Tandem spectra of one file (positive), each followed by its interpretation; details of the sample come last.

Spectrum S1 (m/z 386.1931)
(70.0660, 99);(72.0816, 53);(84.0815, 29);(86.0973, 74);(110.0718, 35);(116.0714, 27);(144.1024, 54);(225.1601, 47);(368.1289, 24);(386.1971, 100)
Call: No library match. No confident formula. Low-mass fragments fit 144.1024 C7H14NO2+, 116.0714 C5H10NO2+, 110.0718 C5H8N3+, 86.0973 C5H12N+, 84.0815 C5H10N+, 72.0816 C4H10N+, 70.0660 C4H8N+. Observed at 379 s.

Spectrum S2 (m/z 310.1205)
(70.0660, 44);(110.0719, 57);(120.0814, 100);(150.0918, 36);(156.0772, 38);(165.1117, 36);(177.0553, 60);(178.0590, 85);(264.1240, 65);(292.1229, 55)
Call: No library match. No confident formula. Low-mass fragments fit 156.0772 C6H10N3O2+, 150.0918 C9H12NO+, 120.0814 C8H10N+, 110.0719 C5H8N3+, 70.0660 C4H8N+. Observed at 380 s.

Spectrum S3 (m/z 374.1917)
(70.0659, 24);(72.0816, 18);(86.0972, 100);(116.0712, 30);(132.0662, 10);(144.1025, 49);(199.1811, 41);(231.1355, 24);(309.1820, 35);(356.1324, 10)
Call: Main product ions: 199.1811 C11H23N2O+, 144.1025 C7H14NO2+, 116.0712 C5H10NO2+, 86.0972 C5H12N+. Best ion formula, uncertain: C16H28N3O7+. (p = 0.57). Observed at 380 s.

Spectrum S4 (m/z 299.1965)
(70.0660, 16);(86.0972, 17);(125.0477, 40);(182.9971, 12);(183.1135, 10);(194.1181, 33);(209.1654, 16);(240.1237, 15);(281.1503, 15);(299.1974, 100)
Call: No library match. No confident formula. Losses from the precursor: C3H9N to 240.1237. Low-mass fragments fit 86.0972 C5H12N+, 70.0660 C4H8N+. Observed at 383 s.

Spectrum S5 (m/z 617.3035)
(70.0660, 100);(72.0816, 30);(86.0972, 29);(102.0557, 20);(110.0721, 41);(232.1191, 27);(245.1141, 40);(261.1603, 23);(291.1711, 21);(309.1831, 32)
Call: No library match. No confident formula. Low-mass fragments fit 110.0721 C5H8N3+, 102.0557 C4H8NO2+, 86.0972 C5H12N+, 72.0816 C4H10N+, 70.0660 C4H8N+. Observed at 385 s.

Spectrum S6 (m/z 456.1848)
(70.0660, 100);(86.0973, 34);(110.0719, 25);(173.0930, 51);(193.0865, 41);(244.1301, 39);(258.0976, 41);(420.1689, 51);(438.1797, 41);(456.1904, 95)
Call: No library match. No confident formula. Low-mass fragments fit 173.0930 C7H13N2O3+, 110.0719 C5H8N3+, 86.0973 C5H12N+, 70.0660 C4H8N+. Observed at 386 s.

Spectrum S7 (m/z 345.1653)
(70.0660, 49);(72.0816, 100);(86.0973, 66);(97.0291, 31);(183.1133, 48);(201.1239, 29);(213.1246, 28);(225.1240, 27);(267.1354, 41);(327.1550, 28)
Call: Best ion formula, uncertain: C15H25N2O7+. A better scan would help confirm this. (p = 0.83). Observed at 386 s.

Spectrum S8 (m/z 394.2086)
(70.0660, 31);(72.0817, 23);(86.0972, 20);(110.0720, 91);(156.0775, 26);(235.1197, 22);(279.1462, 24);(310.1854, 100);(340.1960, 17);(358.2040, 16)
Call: Main product ions: 110.0720 C5H8N3+, 70.0660 C4H8N+. C18H28N5O5+; most likely C18H27N5O5 as [M+H]+. No structure assigned. Class: Carboxylic acids and derivatives. (p = 0.97). Observed at 387 s.

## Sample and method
Source given for the study: cereal vinegar sediment (food)
Acquired on: Q Exactive HF-X
Preparation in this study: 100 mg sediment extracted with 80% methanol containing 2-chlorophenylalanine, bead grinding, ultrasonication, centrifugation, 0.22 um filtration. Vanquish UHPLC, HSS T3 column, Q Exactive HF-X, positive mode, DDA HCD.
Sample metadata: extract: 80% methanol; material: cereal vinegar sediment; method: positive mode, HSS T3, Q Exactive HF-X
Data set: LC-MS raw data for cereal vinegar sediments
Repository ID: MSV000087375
